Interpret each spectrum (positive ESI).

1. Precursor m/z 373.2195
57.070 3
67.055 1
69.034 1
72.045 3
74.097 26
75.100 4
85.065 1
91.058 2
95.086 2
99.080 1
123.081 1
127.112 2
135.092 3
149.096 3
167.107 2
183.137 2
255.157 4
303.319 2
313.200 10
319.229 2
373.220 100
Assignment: Tentative composition C17H34NaO7+. Another ion of the same compound would help confirm this. RT 6.4 min.

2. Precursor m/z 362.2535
55.055 4 C4H7+
57.034 16 C3H5O+
57.071 11 C4H9+
72.045 3
74.097 100
81.071 3
83.086 4 C6H11+
105.034 8 C7H5O+
107.050 13 C7H7O+
107.085 4
108.057 4
109.065 3
109.102 3
131.085 4 C10H11+
135.117 3
149.095 3
177.091 35 C11H13O2+ (loss of C7H23NO4)
240.047 2
252.767 2
Assignment: Tentative composition C18H36NO6+. Another ion of the same compound would help confirm this. (p = 0.54). RT 6.4 min.

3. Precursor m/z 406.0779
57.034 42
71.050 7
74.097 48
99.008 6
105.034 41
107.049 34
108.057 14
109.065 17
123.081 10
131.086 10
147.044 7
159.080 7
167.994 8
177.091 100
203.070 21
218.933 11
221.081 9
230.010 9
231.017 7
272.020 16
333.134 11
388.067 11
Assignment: Losses from the precursor: H2O to 388.067. Low-mass fragments fit 131.086 C10H11+, 123.081 C8H11O+, 109.065 C7H9O+, 107.049 C7H7O+, 99.008 C4H3O3+, 74.097 C4H12N+, 71.050 C4H7O+. No confident formula. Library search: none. RT 6.4 min.

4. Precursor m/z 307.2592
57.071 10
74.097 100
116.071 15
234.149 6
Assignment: Ranked ion formulas (unconfirmed): C15H35N2O4+ (score 0.71, explains 71%). Under C15H35N2O4+: fragments: 116.071 C5H10NO2+, 74.097 C4H12N+, 57.071 C4H9+. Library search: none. RT 6.6 min.

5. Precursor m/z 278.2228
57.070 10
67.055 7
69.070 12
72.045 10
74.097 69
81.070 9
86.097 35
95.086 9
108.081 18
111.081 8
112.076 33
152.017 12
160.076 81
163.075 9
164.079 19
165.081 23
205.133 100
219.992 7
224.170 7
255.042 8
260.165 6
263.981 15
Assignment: Low-mass fragments fit 112.076 C6H10NO+, 111.081 C7H11O+, 108.081 C7H10N+, 86.097 C5H12N+, 81.070 C6H9+, 74.097 C4H12N+, 69.070 C5H9+, 57.070 C4H9+. Possible markers: 86.097 (leucine or isoleucine immonium). No confident formula. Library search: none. RT 6.3 min.

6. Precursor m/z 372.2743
57.071 5 C4H9+
69.071 10 C5H9+
72.045 4
74.097 60 C4H12N+
112.076 100 C6H10NO+
154.123 9 C9H16NO+
299.179 17
327.173 22
Assignment: Tentative composition C20H38NO5+. (p = 0.65). RT 6.5 min.

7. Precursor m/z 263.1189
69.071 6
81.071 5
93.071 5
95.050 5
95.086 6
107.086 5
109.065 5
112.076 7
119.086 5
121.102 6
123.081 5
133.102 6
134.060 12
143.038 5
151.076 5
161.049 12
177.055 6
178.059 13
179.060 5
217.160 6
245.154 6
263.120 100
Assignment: Low-mass fragments fit 133.102 C10H13+, 123.081 C8H11O+, 121.102 C9H13+, 119.086 C9H11+, 112.076 C6H10NO+, 109.065 C7H9O+, 107.086 C8H11+, 95.086 C7H11+, 95.050 C6H7O+, 93.071 C7H9+, 81.071 C6H9+. No confident formula. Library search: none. RT 6.3 min.

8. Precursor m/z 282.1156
69.070 38 C5H9+
72.045 2
74.097 4
84.081 4
112.076 100 C6H10NO+ (loss of C8H10O2S)
120.045 7 C7H6NO+ (loss of C7H14O2S)
137.006 14 C7H5OS+ (loss of C7H15NO2)
169.032 3
179.016 35 C9H7O2S+ (loss of C5H13NO)
197.027 90 C9H9O3S+ (loss of C5H11N)
236.110 4
241.134 6
264.105 39
282.116 51 C14H20NO3S+ (precursor)
Assignment: Likely formula C14H19NO3S ([M+H]+, ion C14H20NO3S+). (p = 0.79). RT 6.5 min.

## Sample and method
Mass spectrometer: Q Exactive HF
Study design: Exo-metabolomics of culture supernatant from iron oxidizing bacteria, compared with medium blanks. Supernatants were solid phase extracted and analysed by untargeted LC-MS/MS.
Preparation in this study: Culture supernatant extracted by solid phase extraction (PPL); untargeted LC-MS/MS on Q Exactive HF.
Sample: extract: solid phase extraction (PPL); material: culture supernatant
Data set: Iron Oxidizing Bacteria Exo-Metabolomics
